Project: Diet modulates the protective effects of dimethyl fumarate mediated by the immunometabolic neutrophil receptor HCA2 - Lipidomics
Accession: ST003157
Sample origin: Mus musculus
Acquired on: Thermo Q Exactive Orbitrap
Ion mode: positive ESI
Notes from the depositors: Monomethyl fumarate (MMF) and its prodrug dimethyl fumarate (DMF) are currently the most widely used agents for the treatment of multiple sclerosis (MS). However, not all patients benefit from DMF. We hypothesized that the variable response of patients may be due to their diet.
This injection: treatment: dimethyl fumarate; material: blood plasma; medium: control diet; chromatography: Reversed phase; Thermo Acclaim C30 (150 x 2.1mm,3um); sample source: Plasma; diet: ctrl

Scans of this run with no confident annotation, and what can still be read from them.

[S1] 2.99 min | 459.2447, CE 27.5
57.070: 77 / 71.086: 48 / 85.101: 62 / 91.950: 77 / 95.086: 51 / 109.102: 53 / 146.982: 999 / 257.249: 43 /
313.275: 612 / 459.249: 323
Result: Main product ions: 313.275 C19H37O3+, 146.982 C2H5NaO4P+. Ion formula probably C21H41NaO7P+. (p = 0.59).
Ranked candidates for C21H41O7P [M+Na]+: 12% CCCCCCCCCCCCCCCC(=O)OCC(O)COP1(=O)OCCO1 (in silico); 88% other

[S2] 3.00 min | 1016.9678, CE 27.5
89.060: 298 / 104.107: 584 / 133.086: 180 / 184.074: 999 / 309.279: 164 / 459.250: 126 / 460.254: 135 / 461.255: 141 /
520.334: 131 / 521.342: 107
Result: By mass alone: 104.107 C5H14NO+, 89.060 C4H9O2+. The spectrum may be mixed.

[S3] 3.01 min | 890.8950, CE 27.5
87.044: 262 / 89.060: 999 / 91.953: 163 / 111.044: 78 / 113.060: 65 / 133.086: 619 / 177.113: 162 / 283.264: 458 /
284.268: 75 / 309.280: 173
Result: By mass alone: 89.060 C4H9O2+, 87.044 C4H7O2+. The spectrum may be mixed.

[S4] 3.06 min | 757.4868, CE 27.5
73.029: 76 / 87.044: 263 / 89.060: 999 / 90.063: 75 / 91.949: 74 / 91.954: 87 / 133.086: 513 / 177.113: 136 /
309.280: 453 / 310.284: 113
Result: By mass alone: 89.060 C4H9O2+, 87.044 C4H7O2+, 73.029 C3H5O2+. Ranked ion formulas (unconfirmed): C44H69O10+, score 0.15. The spectrum may be mixed.

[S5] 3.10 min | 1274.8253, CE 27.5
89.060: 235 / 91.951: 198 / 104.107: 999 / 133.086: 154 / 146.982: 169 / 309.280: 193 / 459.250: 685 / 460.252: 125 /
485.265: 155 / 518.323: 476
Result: By mass alone: 104.107 C5H14NO+, 89.060 C4H9O2+.

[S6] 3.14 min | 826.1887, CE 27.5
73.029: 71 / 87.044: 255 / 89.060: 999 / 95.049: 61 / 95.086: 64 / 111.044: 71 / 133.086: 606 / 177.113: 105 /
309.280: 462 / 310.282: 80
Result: By mass alone: 89.060 C4H9O2+, 87.044 C4H7O2+, 73.029 C3H5O2+. The spectrum may be mixed.

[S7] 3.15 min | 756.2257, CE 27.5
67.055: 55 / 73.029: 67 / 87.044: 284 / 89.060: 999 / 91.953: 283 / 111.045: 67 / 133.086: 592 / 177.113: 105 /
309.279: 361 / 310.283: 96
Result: By mass alone: 89.060 C4H9O2+, 87.044 C4H7O2+, 73.029 C3H5O2+.

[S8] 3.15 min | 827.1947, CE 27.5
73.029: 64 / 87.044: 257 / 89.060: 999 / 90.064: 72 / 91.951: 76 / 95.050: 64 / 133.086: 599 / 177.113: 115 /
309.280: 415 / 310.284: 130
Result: By mass alone: 89.060 C4H9O2+, 87.044 C4H7O2+, 73.029 C3H5O2+.

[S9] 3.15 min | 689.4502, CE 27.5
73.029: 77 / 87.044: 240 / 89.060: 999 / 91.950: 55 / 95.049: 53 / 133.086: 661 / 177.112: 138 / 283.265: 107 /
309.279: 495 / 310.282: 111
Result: By mass alone: 89.060 C4H9O2+, 87.044 C4H7O2+, 73.029 C3H5O2+. The spectrum may be mixed.

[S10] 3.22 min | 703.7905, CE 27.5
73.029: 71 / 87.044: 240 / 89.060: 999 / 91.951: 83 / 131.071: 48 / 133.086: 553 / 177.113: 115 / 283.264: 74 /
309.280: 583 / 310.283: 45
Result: Reads as multiply charged ion. This ion alone may not settle the call. (p = 0.90)

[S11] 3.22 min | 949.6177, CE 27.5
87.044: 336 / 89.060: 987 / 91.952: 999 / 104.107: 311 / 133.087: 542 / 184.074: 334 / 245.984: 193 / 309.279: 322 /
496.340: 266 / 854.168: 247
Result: By mass alone: 104.107 C5H14NO+, 89.060 C4H9O2+, 87.044 C4H7O2+.

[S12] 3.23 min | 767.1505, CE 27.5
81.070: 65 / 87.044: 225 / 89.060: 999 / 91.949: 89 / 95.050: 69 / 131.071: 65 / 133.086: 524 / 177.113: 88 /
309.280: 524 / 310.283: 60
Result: By mass alone: 89.060 C4H9O2+, 87.044 C4H7O2+, 81.070 C6H9+. The spectrum may be mixed.

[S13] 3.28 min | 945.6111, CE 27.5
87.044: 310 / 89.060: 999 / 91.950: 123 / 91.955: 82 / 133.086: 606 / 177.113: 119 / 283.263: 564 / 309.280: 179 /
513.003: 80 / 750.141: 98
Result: By mass alone: 89.060 C4H9O2+, 87.044 C4H7O2+.

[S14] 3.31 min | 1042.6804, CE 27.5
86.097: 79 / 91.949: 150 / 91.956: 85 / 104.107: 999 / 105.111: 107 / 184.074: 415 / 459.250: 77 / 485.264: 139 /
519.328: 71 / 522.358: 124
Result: By mass alone: 104.107 C5H14NO+, 86.097 C5H12N+.

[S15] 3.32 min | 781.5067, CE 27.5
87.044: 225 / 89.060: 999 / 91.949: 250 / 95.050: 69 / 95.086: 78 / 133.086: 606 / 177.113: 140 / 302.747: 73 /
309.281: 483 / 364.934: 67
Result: By mass alone: 95.086 C7H11+, 89.060 C4H9O2+, 87.044 C4H7O2+. The spectrum may be mixed.

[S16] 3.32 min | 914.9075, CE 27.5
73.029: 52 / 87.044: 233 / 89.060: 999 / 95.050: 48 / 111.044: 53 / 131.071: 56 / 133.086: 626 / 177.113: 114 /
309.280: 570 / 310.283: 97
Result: By mass alone: 89.060 C4H9O2+, 87.044 C4H7O2+, 73.029 C3H5O2+. The spectrum may be mixed.

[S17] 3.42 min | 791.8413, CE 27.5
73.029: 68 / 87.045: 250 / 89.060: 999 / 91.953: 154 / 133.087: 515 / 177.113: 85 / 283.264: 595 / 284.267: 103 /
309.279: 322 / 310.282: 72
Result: By mass alone: 89.060 C4H9O2+, 87.045 C4H7O2+, 73.029 C3H5O2+. The spectrum may be mixed.

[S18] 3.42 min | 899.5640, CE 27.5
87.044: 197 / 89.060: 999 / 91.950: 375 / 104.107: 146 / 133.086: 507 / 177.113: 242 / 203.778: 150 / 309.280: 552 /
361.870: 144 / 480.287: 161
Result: By mass alone: 104.107 C5H14NO+, 89.060 C4H9O2+, 87.044 C4H7O2+.

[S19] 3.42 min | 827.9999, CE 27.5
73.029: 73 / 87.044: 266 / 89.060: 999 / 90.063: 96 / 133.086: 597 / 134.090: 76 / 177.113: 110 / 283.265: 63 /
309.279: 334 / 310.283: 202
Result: By mass alone: 89.060 C4H9O2+, 87.044 C4H7O2+, 73.029 C3H5O2+. The spectrum may be mixed.

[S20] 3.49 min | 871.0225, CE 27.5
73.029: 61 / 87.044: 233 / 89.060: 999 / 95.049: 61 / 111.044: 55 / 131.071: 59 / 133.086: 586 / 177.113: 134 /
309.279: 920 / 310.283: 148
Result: By mass alone: 89.060 C4H9O2+, 87.044 C4H7O2+, 73.029 C3H5O2+. The spectrum may be mixed.

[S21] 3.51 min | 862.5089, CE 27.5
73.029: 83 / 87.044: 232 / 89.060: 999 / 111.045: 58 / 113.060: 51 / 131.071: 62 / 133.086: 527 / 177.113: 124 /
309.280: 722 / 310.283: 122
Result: By mass alone: 89.060 C4H9O2+, 87.044 C4H7O2+, 73.029 C3H5O2+. The spectrum may be mixed.

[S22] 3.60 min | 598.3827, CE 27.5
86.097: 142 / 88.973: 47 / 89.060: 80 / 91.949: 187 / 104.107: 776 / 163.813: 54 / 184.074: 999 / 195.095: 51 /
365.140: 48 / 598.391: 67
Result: A weak lead: LPC 24:5, C32H56NO7P, [M+H]+. This scan alone may not settle the call. (p = 0.66)

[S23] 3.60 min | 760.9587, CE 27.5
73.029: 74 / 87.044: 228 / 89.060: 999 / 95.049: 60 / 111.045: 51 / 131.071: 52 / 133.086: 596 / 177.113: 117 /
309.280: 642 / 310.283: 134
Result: By mass alone: 89.060 C4H9O2+, 87.044 C4H7O2+, 73.029 C3H5O2+. The spectrum may be mixed.

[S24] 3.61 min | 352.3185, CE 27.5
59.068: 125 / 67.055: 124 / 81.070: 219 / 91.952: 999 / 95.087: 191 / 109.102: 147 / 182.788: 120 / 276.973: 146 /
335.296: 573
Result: By mass alone: 109.102 C8H13+, 95.087 C7H11+, 81.070 C6H9+.

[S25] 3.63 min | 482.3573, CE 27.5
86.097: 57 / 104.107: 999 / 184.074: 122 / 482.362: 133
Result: A weak lead: LPC O-16:0, C24H52NO6P, [M+H]+. This ion alone may not settle the call. (p = 0.59)

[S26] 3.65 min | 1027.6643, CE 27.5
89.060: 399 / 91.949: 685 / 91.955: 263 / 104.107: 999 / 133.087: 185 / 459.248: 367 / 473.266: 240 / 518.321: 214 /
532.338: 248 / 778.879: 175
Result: By mass alone: 104.107 C5H14NO+, 89.060 C4H9O2+.

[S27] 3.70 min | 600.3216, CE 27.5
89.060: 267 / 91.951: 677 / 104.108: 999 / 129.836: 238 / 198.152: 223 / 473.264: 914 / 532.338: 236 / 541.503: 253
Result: By mass alone: 104.108 C5H14NO+, 89.060 C4H9O2+.

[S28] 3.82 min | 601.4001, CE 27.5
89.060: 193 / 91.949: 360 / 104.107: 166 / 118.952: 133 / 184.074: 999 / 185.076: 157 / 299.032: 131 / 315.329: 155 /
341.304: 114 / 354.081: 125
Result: By mass alone: 104.107 C5H14NO+, 89.060 C4H9O2+.

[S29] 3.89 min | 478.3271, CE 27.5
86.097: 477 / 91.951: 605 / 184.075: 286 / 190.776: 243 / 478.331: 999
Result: Ion formula probably C24H49NO6P+. This scan alone may not settle the call.

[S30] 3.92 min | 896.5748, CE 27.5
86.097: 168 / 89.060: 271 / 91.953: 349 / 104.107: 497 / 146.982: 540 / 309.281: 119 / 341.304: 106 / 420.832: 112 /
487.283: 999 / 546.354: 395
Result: By mass alone: 104.107 C5H14NO+, 89.060 C4H9O2+, 86.097 C5H12N+.

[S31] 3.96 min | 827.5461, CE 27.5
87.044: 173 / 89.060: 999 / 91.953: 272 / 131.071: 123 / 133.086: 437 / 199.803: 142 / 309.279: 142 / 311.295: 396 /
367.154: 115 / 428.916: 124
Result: By mass alone: 89.060 C4H9O2+, 87.044 C4H7O2+.

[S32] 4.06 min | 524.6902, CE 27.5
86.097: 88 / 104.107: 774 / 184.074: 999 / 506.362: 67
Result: By mass alone: 104.107 C5H14NO+, 86.097 C5H12N+. The spectrum may be mixed.

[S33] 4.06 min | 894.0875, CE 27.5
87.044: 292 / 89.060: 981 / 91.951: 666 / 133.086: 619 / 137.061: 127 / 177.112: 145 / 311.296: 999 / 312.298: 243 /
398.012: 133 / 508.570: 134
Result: By mass alone: 89.060 C4H9O2+, 87.044 C4H7O2+.

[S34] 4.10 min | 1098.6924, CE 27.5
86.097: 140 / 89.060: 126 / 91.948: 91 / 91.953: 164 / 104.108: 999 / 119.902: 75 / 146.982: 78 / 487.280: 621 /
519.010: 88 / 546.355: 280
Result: By mass alone: 104.108 C5H14NO+, 89.060 C4H9O2+, 86.097 C5H12N+.
